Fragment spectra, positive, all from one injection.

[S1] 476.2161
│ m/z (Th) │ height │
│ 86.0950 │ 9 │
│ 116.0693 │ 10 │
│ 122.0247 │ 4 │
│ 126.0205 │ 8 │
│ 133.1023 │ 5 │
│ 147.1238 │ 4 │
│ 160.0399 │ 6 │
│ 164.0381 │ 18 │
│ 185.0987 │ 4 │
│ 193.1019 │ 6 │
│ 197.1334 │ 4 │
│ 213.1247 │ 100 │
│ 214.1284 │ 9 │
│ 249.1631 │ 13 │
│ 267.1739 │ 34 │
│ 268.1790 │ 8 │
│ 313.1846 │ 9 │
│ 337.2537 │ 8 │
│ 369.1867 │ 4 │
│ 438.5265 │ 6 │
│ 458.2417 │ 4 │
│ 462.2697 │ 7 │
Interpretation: Fragments with one fitting formula: 116.0693 C5H10NO2+, 86.0950 C5H12N+. Retention time: 245 s.

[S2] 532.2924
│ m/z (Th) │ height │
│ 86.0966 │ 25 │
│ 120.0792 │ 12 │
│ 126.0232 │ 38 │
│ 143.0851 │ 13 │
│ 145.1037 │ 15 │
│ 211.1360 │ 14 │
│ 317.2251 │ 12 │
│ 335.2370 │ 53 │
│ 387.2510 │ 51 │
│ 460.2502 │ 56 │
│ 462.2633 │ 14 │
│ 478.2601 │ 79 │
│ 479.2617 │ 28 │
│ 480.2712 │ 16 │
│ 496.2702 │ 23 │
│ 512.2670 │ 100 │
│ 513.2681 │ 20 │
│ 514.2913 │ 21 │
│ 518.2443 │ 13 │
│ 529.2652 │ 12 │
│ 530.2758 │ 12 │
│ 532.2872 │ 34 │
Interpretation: Ion formula probably C26H46NO8S+. Likely class: Steroids and steroid derivatives. Retention time: 246 s.
Peak formulas, by exact mass: m/z 86.0966 C5H12N+ | m/z 120.0792 C8H10N+ | m/z 126.0232 C2H8NO3S+ | m/z 143.0851 C11H11+ | m/z 145.1037 C8H17S+ | m/z 317.2251 C24H29+ | m/z 387.2510 C24H35O4+ | m/z 460.2502 C26H38NO4S+ (loss of H8O4) | m/z 478.2601 C26H40NO5S+ (loss of 3 H2O) | m/z 496.2702 C26H42NO6S+ (loss of 2 H2O)
Possible structures for C26H45NO8S [M+H]+ (probability): CCC12CCC(O)CC1C(O)C(O)C1C3CCC(C(C)CCC(=O)NCCS(=O)(=O)O)C3C(O)CC12 0.20 | CC(CCC(=O)NCCS(=O)(=O)O)C1CCC2C3C(O)CC4C(O)C(O)CCC4(C)C3CC(O)C12C 0.11 | CC(CCC(=O)NCCS(=O)(=O)O)C1CCC2(O)C3C(O)CC4CC(O)CC(O)C4(C)C3CCC12C 0.06 | other 0.63

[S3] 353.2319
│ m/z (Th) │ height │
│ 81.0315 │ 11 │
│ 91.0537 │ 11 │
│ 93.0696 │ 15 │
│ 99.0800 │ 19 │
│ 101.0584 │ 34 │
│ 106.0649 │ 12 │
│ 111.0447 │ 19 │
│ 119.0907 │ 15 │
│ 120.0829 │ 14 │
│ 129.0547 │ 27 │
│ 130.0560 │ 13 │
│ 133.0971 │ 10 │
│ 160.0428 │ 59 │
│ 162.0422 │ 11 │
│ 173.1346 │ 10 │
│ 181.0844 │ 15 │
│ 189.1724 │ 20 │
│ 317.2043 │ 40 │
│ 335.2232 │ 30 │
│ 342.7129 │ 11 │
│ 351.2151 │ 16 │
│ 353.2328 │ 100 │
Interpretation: Ion formula probably C20H33O5+. Retention time: 252 s.

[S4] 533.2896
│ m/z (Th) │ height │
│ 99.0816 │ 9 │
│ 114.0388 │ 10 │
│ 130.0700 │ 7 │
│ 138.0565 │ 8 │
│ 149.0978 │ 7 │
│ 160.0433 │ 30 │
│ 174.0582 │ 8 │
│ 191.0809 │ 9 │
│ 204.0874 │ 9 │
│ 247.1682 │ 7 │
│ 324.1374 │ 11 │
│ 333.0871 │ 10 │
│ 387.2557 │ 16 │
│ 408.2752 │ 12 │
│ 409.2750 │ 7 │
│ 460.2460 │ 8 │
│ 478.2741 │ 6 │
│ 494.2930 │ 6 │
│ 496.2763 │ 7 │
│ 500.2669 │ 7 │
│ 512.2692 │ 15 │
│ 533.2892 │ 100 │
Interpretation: Unknown. Retention time: 256 s.

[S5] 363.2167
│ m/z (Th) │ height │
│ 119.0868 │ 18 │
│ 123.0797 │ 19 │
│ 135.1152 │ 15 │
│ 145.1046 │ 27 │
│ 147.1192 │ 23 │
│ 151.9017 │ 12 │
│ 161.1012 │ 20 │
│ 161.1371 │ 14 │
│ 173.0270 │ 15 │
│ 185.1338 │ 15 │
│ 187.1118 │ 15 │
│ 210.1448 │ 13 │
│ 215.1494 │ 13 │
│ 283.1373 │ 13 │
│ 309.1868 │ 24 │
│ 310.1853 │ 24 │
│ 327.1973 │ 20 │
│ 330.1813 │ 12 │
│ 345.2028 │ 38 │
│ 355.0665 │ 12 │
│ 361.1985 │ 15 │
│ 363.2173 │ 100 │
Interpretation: Ion formula probably C21H31O5+. Retention time: 258 s.

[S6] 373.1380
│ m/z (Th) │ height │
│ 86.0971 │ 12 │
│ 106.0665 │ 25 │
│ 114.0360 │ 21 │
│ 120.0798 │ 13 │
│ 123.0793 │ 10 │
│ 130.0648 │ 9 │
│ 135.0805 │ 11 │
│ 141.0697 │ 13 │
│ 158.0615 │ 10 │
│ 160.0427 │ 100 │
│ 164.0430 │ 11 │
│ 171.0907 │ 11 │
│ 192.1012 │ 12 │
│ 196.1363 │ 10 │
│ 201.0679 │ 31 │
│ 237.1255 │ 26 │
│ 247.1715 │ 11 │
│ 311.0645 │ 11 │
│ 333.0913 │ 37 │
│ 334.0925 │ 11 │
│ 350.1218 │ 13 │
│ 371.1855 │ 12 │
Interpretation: Fragments with one fitting formula: 86.0971 C5H12N+. Retention time: 260 s.

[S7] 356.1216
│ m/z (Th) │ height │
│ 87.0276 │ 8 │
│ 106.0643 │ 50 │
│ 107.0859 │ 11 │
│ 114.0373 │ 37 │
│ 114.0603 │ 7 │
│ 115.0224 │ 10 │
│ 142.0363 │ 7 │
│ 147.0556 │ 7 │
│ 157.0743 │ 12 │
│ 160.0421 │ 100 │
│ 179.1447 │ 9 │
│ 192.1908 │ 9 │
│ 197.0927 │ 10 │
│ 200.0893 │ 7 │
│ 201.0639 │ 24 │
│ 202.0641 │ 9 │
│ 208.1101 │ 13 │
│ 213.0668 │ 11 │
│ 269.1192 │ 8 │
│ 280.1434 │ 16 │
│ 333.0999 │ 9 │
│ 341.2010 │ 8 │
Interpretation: Fragments with one fitting formula: 107.0859 C8H11+. Formula candidates: C16H20F2N3O2S+ (score 0.45, explains 89%). Retention time: 261 s.

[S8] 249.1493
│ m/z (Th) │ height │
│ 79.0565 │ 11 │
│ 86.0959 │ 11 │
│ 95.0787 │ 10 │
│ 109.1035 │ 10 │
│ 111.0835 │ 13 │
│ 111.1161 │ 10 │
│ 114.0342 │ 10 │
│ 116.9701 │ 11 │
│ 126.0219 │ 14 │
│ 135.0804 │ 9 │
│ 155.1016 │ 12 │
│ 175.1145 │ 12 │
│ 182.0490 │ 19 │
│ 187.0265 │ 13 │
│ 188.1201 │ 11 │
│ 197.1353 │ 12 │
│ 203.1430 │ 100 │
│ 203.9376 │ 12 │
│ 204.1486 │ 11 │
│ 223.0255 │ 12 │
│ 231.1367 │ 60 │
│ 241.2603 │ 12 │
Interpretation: Neutral losses: H2O to 231.1367, CH2O2 to 203.1430. Fragments with one fitting formula: 111.1161 C8H15+, 86.0959 C5H12N+. Retention time: 264 s.

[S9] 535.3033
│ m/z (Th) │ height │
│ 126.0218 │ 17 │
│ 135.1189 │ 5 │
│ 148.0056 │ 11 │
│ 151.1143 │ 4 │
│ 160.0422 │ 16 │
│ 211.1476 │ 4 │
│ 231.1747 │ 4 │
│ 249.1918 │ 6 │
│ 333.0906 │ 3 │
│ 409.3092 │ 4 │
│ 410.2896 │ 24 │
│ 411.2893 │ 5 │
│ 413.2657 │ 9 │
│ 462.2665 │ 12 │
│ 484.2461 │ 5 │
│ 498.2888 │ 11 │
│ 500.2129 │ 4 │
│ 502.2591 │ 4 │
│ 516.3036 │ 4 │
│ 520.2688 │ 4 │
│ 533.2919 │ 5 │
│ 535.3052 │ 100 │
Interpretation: Likely formula C25H46N2O8S ([M+H]+, ion C25H47N2O8S+). A better scan would help confirm this. Retention time: 267 s.
Peak formulas, by exact mass: m/z 126.0218 C2H8NO3S+ | m/z 148.0056 C4H6NO3S+ | m/z 160.0422 C6H10NO2S+ | m/z 211.1476 C16H19+ | m/z 231.1747 C16H23O+ | m/z 535.3052 precursor
Possible structures for C25H46N2O8S [M+H]+ (probability): C[N+](C)(C)CC(CC(=O)[O-])OC(=O)CCCCCCCC=CCCCCCC(=O)NCCS(=O)(=O)O (in silico) 0.15 | other 0.85

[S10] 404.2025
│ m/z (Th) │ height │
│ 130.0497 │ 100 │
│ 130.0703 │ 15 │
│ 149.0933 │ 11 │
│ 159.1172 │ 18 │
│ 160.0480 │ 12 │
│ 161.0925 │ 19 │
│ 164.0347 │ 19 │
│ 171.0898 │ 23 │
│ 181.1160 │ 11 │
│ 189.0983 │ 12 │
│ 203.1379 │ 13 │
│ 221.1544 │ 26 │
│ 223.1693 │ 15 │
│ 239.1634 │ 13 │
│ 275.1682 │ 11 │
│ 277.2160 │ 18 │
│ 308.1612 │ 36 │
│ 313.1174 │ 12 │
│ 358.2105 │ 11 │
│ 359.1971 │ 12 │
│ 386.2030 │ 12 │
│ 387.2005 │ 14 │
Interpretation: Fragments with one fitting formula: 159.1172 C12H15+. Retention time: 270 s.

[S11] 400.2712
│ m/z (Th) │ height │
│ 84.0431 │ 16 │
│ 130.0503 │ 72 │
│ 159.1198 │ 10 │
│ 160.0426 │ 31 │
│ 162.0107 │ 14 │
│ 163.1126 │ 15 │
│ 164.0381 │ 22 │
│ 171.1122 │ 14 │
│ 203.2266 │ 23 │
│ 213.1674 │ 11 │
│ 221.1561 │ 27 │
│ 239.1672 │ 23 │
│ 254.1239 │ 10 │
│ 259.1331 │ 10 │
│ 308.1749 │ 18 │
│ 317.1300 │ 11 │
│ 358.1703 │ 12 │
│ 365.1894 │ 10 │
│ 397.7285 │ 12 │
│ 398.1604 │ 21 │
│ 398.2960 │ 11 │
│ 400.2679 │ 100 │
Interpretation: Ion formula probably C21H38NO6+. A better scan would help confirm this. Much of the strong signal is not assigned to this ion. Retention time: 271 s.

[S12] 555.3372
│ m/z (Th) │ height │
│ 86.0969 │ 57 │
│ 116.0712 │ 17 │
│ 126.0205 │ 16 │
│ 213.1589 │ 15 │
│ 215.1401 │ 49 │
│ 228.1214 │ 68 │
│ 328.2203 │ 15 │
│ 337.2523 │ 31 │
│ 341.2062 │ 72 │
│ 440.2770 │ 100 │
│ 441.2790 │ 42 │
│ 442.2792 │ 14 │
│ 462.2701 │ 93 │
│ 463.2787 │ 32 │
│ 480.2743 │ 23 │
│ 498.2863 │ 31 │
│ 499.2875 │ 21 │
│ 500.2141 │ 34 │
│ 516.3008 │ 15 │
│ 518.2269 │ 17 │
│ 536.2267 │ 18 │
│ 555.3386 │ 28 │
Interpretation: Likely formula C27H46N4O8 ([M+H]+, ion C27H47N4O8+). Likely class: Carboxylic acids and derivatives. A better scan would help confirm this. Retention time: 274 s.
Peak formulas, by exact mass: m/z 86.0969 C5H12N+ | m/z 116.0712 C5H10NO2+ | m/z 213.1589 C11H21N2O2+ | m/z 215.1401 C10H19N2O3+ | m/z 328.2203 C16H30N3O4+ | m/z 337.2523 C24H33O+ | m/z 440.2770 C22H38N3O6+ | m/z 555.3386 precursor

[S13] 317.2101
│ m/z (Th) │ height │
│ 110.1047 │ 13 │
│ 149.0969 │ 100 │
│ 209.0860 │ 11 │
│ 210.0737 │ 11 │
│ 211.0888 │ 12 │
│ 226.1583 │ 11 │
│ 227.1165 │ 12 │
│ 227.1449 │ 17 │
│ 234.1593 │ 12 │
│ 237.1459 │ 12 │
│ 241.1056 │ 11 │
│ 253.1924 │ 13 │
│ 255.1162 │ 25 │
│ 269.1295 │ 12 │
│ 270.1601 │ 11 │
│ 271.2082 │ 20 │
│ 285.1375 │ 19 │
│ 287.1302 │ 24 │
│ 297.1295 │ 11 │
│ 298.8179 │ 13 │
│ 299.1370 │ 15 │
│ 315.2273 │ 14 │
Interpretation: Ion formula probably C20H29O3+. Retention time: 276 s.

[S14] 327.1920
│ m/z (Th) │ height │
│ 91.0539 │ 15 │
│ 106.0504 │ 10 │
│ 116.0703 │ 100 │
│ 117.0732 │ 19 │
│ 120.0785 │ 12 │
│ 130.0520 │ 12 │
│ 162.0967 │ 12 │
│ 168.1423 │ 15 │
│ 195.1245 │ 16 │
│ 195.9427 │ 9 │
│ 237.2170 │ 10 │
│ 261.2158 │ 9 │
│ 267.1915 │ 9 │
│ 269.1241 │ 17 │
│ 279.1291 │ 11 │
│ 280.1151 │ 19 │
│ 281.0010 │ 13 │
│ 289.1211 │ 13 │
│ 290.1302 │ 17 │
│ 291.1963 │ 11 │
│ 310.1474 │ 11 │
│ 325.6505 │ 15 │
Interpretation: Likely formula C16H26N2O5 ([M+H]+, ion C16H27N2O5+). A better scan would help confirm this. Retention time: 276 s.
Peak formulas, by exact mass: m/z 91.0539 C7H7+ | m/z 106.0504 C3H8NO3+ | m/z 116.0703 C5H10NO2+

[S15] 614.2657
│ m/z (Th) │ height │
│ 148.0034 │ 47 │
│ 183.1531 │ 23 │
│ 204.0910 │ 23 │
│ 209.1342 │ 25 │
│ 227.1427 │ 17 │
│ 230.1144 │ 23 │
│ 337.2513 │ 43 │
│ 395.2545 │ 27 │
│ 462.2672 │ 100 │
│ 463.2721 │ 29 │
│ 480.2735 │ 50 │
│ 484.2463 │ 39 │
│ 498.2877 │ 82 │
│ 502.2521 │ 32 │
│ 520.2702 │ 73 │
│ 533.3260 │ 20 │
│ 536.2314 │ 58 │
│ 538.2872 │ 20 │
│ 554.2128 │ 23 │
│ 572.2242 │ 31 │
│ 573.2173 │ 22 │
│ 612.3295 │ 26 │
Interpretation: Formula candidates: C32H40NO11+ (score 0.28, explains 88%); C38H36N3O5+ (score 0.23, explains 88%). Retention time: 278 s.

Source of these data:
Source: Mus musculus
Acquired on: maXis
Study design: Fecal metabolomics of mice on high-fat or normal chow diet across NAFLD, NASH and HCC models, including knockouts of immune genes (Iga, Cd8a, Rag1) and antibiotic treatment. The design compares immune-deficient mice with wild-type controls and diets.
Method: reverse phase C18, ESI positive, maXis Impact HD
Material: feces
Extract: ethanol-water (9:1)
Time: 11 months
Treatment: high-fat diet
Health: NASH, obesity, HCC,CD8KO, ABX
Strain: C57Bl/6
Genotype: Cd8a knockout
Antibiotics: ampicillin, vancomycin, neomycin, metronidazole
Title: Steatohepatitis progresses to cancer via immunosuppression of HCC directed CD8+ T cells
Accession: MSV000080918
